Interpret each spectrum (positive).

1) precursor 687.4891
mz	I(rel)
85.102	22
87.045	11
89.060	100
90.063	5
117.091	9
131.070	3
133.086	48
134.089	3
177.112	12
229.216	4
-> Tentatively CCCCCCCCCCOCCOCCOCCOCCOCCOCCOCCOCCOCCOCCOCCOCCO or a related isomer (C34H70O13, [M+H]+). Elutes at 5.2 min.
Ranked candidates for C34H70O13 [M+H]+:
- CCCCCCCCCCOCCOCCOCCOCCOCCOCCOCCOCCOCCOCCOCCOCCO 0.69
- not listed 0.31
Assigned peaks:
- 85.102 C6H13+
- 87.045 C4H7O2+
- 89.060 C4H9O2+
- 117.091 C6H13O2+
- 133.086 C6H13O3+
- 177.112 C8H17O4+

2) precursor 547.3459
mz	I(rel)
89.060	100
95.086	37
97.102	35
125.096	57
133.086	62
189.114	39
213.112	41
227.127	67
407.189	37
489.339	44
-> Ion formula probably C26H52NaO10+. This ion alone may not settle the call. Elutes at 5.2 min.
Assigned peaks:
- 89.060 C4H9O2+
- 95.086 C7H11+
- 97.102 C7H13+
- 133.086 C6H13O3+
- 213.112 C11H17O4+
- 227.127 C12H19O4+
- 407.189 C16H32NaO10+ (C10H20 lost)
- 489.339 C24H50NaO8+ (C2H2O2 lost)

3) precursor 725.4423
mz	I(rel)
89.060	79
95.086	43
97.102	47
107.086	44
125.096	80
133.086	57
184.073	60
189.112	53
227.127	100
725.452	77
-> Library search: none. No formula scored well. Fragments with one fitting formula: 133.086 C6H13O3+, 107.086 C8H11+, 97.102 C7H13+, 95.086 C7H11+, 89.060 C4H9O2+. Often a marker: 133.086 (polyethylene glycol unit), 89.060 (polyethylene glycol unit); isomers are possible. Elutes at 5.2 min.

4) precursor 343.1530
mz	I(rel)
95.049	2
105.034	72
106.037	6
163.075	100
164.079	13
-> [M+H]+ of C20H22O5; best candidate, uncertain: Di(propylene glycol) dibenzoate, CC(COCC(C)OC(=O)c1ccccc1)OC(=O)c1ccccc1. Elutes at 5.3 min.
Ranked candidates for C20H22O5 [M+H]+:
- Di(propylene glycol) dibenzoate, CC(COCC(C)OC(=O)c1ccccc1)OC(=O)c1ccccc1 0.61
- 2-(2-benzoyloxypropoxy)propyl benzoate, CC(COC(=O)c1ccccc1)OCC(C)OC(=O)c1ccccc1 0.11
- 3-(3-benzoyloxypropoxy)propyl benzoate, O=C(OCCCOCCCOC(=O)c1ccccc1)c1ccccc1 0.10
- 2-(1-benzoyloxypropan-2-yloxy)propyl benzoate, CC(COC(=O)c1ccccc1)OC(C)COC(=O)c1ccccc1 0.09
- not listed 0.09
Assigned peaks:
- 105.034 C7H5O+
- 163.075 C10H11O2+ (C10H12O3 lost)

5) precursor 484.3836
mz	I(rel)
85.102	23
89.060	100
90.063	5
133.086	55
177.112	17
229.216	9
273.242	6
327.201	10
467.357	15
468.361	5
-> Tentatively CCCCCCCCCCOCCOCCOCCOCCOCCOCCOCCO or a related isomer (C24H50O8, [M+NH4]+). Elutes at 5.2 min.
Ranked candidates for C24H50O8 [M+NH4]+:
- CCCCCCCCCCOCCOCCOCCOCCOCCOCCOCCO 0.51
- not listed 0.49
Assigned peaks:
- 85.102 C6H13+
- 89.060 C4H9O2+
- 133.086 C6H13O3+
- 177.112 C8H17O4+
- 229.216 C14H29O2+
- 327.201 C14H31O8+ (C10H23N lost)
- 467.357 C24H51O8+ (NH3 lost)

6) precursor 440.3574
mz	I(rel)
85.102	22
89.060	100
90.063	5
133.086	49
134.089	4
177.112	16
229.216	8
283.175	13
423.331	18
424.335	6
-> Tentatively CCCCCCCCCCOCCOCCOCCOCCOCCOCCO or a related isomer (C22H46O7, [M+NH4]+). Class: Organooxygen compounds. Elutes at 5.2 min.
Ranked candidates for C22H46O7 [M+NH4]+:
- CCCCCCCCCCOCCOCCOCCOCCOCCOCCO 0.40
- CC(C)CCCCCCCOCCOCCOCCOCCOCCOCCO 0.06
- not listed 0.54
Assigned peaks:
- 85.102 C6H13+
- 89.060 C4H9O2+
- 133.086 C6H13O3+
- 177.112 C8H17O4+
- 229.216 C14H29O2+
- 283.175 C12H27O7+ (C10H23N lost)
- 423.331 C22H47O7+ (NH3 lost)

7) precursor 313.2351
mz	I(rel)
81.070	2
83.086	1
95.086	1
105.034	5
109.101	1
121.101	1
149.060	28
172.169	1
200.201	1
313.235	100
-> The ion is C16H34NaO4+. This ion alone may not settle the call. Elutes at 5.3 min.

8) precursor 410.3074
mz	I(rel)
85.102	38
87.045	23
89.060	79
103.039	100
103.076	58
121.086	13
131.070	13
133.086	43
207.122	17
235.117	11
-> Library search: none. No formula scored well. Fragments with one fitting formula: 133.086 C6H13O3+, 131.070 C6H11O3+, 121.086 C5H13O3+, 103.076 C5H11O2+, 103.039 C4H7O3+, 89.060 C4H9O2+, 87.045 C4H7O2+, 85.102 C6H13+. Often a marker: 133.086 (polyethylene glycol unit), 89.060 (polyethylene glycol unit); isomers are possible. Elutes at 5.3 min.

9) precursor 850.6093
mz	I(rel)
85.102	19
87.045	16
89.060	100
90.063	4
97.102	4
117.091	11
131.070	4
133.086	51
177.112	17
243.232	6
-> Tentatively CCCCCCCCCCCOCCOCCOCCOCCOCCOCCOCCOCCOCCOCCOCCOCCOCCOCCOCCO or a related isomer (C41H84O16, [M+NH4]+). Class: Organooxygen compounds. Elutes at 5.3 min.
Ranked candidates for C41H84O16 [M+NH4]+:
- CCCCCCCCCCCOCCOCCOCCOCCOCCOCCOCCOCCOCCOCCOCCOCCOCCOCCOCCO 0.40
- not listed 0.60
Assigned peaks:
- 85.102 C6H13+
- 87.045 C4H7O2+
- 89.060 C4H9O2+
- 97.102 C7H13+
- 117.091 C6H13O2+
- 131.070 C6H11O3+
- 133.086 C6H13O3+
- 177.112 C8H17O4+
- 243.232 C15H31O2+

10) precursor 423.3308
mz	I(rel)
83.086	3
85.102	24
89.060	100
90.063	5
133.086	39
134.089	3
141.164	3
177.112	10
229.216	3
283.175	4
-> Tentatively CCCCCCCCCCOCCOCCOCCOCCOCCOCCO or a related isomer (C22H46O7, [M+H]+). Elutes at 5.2 min.
Ranked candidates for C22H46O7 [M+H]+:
- CCCCCCCCCCOCCOCCOCCOCCOCCOCCO 0.63
- CCCCCC(CCC)COCCOCCOCCOCCOCCOCCO 0.05
- not listed 0.32
Assigned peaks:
- 85.102 C6H13+
- 89.060 C4H9O2+
- 133.086 C6H13O3+
- 177.112 C8H17O4+
- 283.175 C12H27O7+ (C10H20 lost)

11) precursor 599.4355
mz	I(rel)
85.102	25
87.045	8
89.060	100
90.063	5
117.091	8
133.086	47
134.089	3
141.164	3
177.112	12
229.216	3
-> Tentatively CCCCCCCCCCOCCOCCOCCOCCOCCOCCOCCOCCOCCOCCO or a related isomer (C30H62O11, [M+H]+). Class: Organooxygen compounds. Elutes at 5.2 min.
Ranked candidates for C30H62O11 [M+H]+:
- CCCCCCCCCCOCCOCCOCCOCCOCCOCCOCCOCCOCCOCCO 0.58
- CCCCCCC(CCC)OCCOCCOCCOCCOCCOCCOCCOCCOCCOCCO 0.03
- not listed 0.39
Assigned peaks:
- 85.102 C6H13+
- 87.045 C4H7O2+
- 89.060 C4H9O2+
- 117.091 C6H13O2+
- 133.086 C6H13O3+
- 177.112 C8H17O4+

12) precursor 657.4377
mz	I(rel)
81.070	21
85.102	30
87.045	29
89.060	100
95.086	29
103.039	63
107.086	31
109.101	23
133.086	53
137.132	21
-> Ion formula probably C32H65O13+. This scan alone may not settle the call. Elutes at 5.2 min.
Ranked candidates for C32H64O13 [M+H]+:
- CCCCCCCCCC(=O)OCCOCCOCCOCCOCCOCCOCCOCCOCCOCCOCCO 0.45
- not listed 0.55
Assigned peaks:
- 81.070 C6H9+
- 85.102 C6H13+
- 87.045 C4H7O2+
- 89.060 C4H9O2+
- 95.086 C7H11+
- 103.039 C4H7O3+
- 107.086 C8H11+
- 109.101 C8H13+
- 133.086 C6H13O3+
- 137.132 C10H17+

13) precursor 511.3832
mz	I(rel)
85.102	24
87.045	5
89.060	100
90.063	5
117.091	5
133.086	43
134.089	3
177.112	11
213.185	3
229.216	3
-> Tentatively CCCCCCCCCCOCCOCCOCCOCCOCCOCCOCCOCCO or a related isomer (C26H54O9, [M+H]+). Elutes at 5.2 min.
Ranked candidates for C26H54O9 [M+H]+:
- CCCCCCCCCCOCCOCCOCCOCCOCCOCCOCCOCCO 0.60
- not listed 0.40
Assigned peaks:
- 85.102 C6H13+
- 87.045 C4H7O2+
- 89.060 C4H9O2+
- 117.091 C6H13O2+
- 133.086 C6H13O3+
- 177.112 C8H17O4+

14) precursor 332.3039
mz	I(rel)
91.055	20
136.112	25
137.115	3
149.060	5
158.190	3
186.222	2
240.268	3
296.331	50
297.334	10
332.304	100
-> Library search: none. No formula scored well. Fragments with one fitting formula: 158.190 C10H24N+, 91.055 C7H7+. Often a marker: 91.055 (benzyl or tropylium); isomers are possible. Elutes at 5.3 min.

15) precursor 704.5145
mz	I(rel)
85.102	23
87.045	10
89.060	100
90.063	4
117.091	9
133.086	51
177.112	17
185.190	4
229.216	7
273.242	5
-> Tentatively CCCCCCCCCCOCCOCCOCCOCCOCCOCCOCCOCCOCCOCCOCCOCCO or a related isomer (C34H70O13, [M+NH4]+). Elutes at 5.2 min.
Ranked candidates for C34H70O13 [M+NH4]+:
- CCCCCCCCCCOCCOCCOCCOCCOCCOCCOCCOCCOCCOCCOCCOCCO 0.54
- not listed 0.46
Assigned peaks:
- 85.102 C6H13+
- 87.045 C4H7O2+
- 89.060 C4H9O2+
- 117.091 C6H13O2+
- 133.086 C6H13O3+
- 177.112 C8H17O4+
- 185.190 C12H25O+
- 229.216 C14H29O2+
- 273.242 C16H33O3+

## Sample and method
Listed for the study as a whole: Homo sapiens, environmental samples
MS platform: Orbitrap (Q-Exactive)
Preparation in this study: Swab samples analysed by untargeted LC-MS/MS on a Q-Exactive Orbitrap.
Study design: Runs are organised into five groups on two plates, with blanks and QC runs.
Material: swab
